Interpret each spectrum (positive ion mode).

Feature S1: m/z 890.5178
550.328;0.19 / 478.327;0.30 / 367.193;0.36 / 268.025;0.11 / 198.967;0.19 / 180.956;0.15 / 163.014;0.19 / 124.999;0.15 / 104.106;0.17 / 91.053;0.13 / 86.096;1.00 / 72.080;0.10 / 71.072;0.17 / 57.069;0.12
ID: Fragments with one fitting formula: 104.106 C5H14NO+, 91.053 C7H7+, 86.096 C5H12N+, 72.080 C4H10N+, 57.069 C4H9+. No confident formula. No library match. It comes off at 1041 s.

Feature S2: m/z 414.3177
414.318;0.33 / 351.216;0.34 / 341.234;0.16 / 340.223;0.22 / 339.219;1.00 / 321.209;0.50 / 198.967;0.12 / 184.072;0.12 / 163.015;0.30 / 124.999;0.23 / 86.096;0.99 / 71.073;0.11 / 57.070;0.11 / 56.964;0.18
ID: Fragments with one fitting formula: 86.096 C5H12N+, 57.070 C4H9+. No confident formula. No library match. It comes off at 1041 s.

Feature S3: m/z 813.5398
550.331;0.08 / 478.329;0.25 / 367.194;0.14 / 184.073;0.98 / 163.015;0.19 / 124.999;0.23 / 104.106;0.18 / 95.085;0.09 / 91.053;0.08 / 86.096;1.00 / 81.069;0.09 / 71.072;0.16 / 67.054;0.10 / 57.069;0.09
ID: Fragments with one fitting formula: 104.106 C5H14NO+, 95.085 C7H11+, 91.053 C7H7+, 86.096 C5H12N+, 81.069 C6H9+, 67.054 C5H7+, 57.069 C4H9+. No confident formula. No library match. It comes off at 1041 s.

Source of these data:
Sample origin: Homo sapiens
MS platform: Orbitrap Fusion Lumos
Extract: cold ethanol protein precipitation
Group: suite 3 material B
Material: plasma (NIST RM 8231 suite)
Method: C18 HSS T3, positive mode
Study: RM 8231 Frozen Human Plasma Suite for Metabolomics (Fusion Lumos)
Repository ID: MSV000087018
